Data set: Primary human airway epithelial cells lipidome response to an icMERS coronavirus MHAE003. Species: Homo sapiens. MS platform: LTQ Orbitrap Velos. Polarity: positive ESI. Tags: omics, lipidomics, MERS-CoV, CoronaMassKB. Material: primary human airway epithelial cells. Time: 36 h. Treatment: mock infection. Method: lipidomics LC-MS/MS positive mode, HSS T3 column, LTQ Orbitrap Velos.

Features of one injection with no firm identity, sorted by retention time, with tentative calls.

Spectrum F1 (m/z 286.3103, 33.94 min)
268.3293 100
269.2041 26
Ion formula probably C18H40NO+. This scan alone may not settle the call. Much of the strong signal is not assigned to this ion.

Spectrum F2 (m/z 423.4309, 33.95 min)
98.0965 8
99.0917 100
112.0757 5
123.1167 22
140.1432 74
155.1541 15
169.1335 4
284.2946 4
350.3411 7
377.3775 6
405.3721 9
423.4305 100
[M+H]+ of C27H54N2O; a weak lead is N-(2,2,6,6-tetramethylpiperidin-4-yl)octadecanamide, CCCCCCCCCCCCCCCCCC(=O)NC1CC(C)(C)NC(C)(C)C1 or something close to it. Confidence 0.65.
Candidates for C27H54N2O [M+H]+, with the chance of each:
- 0.65 N-(2,2,6,6-tetramethylpiperidin-4-yl)octadecanamide, CCCCCCCCCCCCCCCCCC(=O)NC1CC(C)(C)NC(C)(C)C1
- 0.35 none of these
Fragment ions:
- 98.0965 = C6H12N+
- 99.0917 = C5H11N2+
- 112.0757 = C6H10NO+
- 123.1167 = C9H15+
- 140.1432 = C9H18N+
- 155.1541 = C9H19N2+
- 169.1335 = C9H17N2O+
- 284.2946 = C18H38NO+
- 350.3411 = C23H44NO+ (C4H11N lost)
- 377.3775 = C26H49O+ (CH6N2 lost)
- 423.4305 = C27H55N2O+ precursor

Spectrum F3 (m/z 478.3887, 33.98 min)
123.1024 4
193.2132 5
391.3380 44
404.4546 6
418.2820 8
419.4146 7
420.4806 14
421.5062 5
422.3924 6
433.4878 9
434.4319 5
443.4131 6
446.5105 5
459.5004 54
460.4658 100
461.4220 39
Ion formula probably C29H52NO4+. This scan alone may not settle the call. Much of the strong signal is not assigned to this ion.

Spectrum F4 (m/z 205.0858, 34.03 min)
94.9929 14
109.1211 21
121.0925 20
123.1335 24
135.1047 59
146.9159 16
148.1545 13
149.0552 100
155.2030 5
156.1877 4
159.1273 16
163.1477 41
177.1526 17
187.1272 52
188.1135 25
Ion formula probably C12H13O3+. Possibly formed in the source. Much of the strong signal is not assigned to this ion.

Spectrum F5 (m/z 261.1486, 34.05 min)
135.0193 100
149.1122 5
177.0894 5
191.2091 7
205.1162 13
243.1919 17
Composition C16H21O3+; not identified further. This scan alone may not settle the call. Much of the strong signal is not assigned to this ion.

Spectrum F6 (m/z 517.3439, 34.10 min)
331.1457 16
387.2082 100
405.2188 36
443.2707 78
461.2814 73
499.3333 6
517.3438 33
Formula candidates: C31H50O4P+ (100% of fragment height); C33H45N2O3+ (100% of fragment height). Mass differences fit C4H8 to 461.2814.

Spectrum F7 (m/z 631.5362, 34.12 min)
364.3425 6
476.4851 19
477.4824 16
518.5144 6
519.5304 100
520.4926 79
Likely inorganic or metal-containing ion. This scan alone may not settle the call. Confidence 0.78.

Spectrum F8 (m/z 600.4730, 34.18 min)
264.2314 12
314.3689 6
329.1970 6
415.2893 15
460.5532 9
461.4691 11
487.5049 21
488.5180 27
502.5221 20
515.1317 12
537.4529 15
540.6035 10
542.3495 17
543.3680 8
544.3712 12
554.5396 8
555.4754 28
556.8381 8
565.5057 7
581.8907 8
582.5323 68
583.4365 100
Ion formula probably C34H67NO5P+. This scan alone may not settle the call.

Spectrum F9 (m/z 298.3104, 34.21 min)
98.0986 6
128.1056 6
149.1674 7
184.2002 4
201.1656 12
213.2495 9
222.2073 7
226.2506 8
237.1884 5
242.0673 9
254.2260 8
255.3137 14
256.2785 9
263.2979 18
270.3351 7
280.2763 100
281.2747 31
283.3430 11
Ion formula probably C19H40NO+. Confidence 0.90.

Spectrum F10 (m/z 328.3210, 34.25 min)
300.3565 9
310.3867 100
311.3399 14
Ion formula probably C20H42NO2+. This scan alone may not settle the call.

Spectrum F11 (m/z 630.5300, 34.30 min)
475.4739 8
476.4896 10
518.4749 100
Likely inorganic or metal-containing ion. This scan alone may not settle the call. Confidence 0.78.

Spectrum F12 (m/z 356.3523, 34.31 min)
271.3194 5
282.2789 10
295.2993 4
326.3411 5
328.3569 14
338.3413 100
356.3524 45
Ion C22H46NO2+, likely [M+H]+ of C22H45NO2; structure open. Confidence 0.97.
Candidates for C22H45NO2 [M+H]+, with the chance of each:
- 0.30 Arachidoyl Ethanolamide, CCCCCCCCCCCCCCCCCCCC(=O)NCCO
- 0.70 none of these
Fragment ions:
- 282.2789 = C18H36NO+ (C4H10O lost)
- 295.2993 = C20H39O+ (C2H7NO lost)
- 326.3411 = C21H44NO+ (CH2O lost)
- 328.3569 = C21H46NO+ (CO lost)
- 338.3413 = C22H44NO+ (H2O lost)
- 356.3524 = C22H46NO2+ precursor

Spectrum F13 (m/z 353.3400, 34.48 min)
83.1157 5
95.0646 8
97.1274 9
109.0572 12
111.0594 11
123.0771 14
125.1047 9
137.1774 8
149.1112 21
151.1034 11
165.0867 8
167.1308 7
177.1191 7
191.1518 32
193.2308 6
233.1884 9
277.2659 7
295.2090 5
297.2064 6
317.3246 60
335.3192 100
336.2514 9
Composition C23H45O2+; not identified further. This scan alone may not settle the call. Much of the strong signal is not assigned to this ion.

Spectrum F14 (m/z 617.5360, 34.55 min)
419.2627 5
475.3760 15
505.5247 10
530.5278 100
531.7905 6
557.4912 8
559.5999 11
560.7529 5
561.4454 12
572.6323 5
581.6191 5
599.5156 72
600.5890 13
Likely inorganic or metal-containing ion. Confidence 0.65.

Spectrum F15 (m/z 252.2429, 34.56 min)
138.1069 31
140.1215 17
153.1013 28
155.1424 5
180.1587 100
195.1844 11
Composition C15H30N3+; not identified further. This scan alone may not settle the call. Much of the strong signal is not assigned to this ion.

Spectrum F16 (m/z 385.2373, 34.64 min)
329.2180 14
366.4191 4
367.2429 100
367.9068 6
Composition C24H33O4+; not identified further. This scan alone may not settle the call. Much of the strong signal is not assigned to this ion.

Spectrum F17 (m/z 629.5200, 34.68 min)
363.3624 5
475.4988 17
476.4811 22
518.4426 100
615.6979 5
Likely inorganic or metal-containing ion. This scan alone may not settle the call. Confidence 0.70.

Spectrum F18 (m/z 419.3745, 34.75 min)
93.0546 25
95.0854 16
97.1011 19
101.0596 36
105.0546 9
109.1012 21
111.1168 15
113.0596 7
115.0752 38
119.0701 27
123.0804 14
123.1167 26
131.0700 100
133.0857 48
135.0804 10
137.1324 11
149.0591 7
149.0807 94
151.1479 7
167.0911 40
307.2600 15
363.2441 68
Ion C24H51O5+, likely [M+H]+ of C24H50O5; structure open. Confidence 0.81.
Candidates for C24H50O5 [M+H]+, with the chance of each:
- 0.19 CC(C)CCCCCCCCCCCCCCCOCC(O)COCC(O)CO
- 0.09 3-(2-hydroxy-3-octadecoxypropoxy)propane-1,2-diol, CCCCCCCCCCCCCCCCCCOCC(O)COCC(O)CO
- 0.72 none of these
Fragment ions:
- 93.0546 = C3H9O3+
- 95.0854 = C7H11+
- 97.1011 = C7H13+
- 101.0596 = C5H9O2+
- 105.0546 = C4H9O3+
- 109.1012 = C8H13+
- 111.1168 = C8H15+
- 113.0596 = C6H9O2+
- 115.0752 = C6H11O2+
- 119.0701 = C5H11O3+
- 123.0804 = C8H11O+
- 123.1167 = C9H15+
- 131.0700 = C6H11O3+
- 135.0804 = C9H11O+
- 137.1324 = C10H17+
- 149.0807 = C6H13O4+
- 151.1479 = C11H19+
- 167.0911 = C6H15O5+

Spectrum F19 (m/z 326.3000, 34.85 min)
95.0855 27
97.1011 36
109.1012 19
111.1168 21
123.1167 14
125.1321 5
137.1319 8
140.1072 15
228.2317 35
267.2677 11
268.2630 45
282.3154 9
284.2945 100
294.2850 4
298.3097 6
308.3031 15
Fragments with one fitting formula: 125.1321 C9H17+, 123.1167 C9H15+, 111.1168 C8H15+, 109.1012 C8H13+, 97.1011 C7H13+, 95.0855 C7H11+.

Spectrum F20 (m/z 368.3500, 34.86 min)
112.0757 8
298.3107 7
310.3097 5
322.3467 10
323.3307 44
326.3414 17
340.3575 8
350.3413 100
Ion formula probably C23H46NO2+. This scan alone may not settle the call. Confidence 0.66.
Fragment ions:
- 298.3107 = C19H40NO+ (C4H6O lost)
- 310.3097 = C20H40NO+ (C3H6O lost)
- 322.3467 = C22H44N+ (CH2O2 lost)
- 323.3307 = C22H43O+ (CH3NO lost)
- 326.3414 = C21H44NO+ (C2H2O lost)
- 340.3575 = C22H46NO+ (CO lost)
- 350.3413 = C23H44NO+ (H2O lost)

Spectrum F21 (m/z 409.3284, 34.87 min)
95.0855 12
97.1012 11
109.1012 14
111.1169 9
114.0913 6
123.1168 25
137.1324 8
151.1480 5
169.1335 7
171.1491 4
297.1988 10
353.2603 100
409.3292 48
Fragments with one fitting formula: 137.1324 C10H17+, 123.1168 C9H15+, 111.1169 C8H15+, 109.1012 C8H13+, 97.1012 C7H13+, 95.0855 C7H11+.

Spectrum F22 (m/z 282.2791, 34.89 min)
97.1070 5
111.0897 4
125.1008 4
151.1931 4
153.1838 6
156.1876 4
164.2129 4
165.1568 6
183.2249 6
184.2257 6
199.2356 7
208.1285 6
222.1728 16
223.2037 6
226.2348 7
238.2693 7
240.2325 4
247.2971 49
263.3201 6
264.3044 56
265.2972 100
Ion formula probably C18H36NO+. Much of the strong signal is not assigned to this ion.
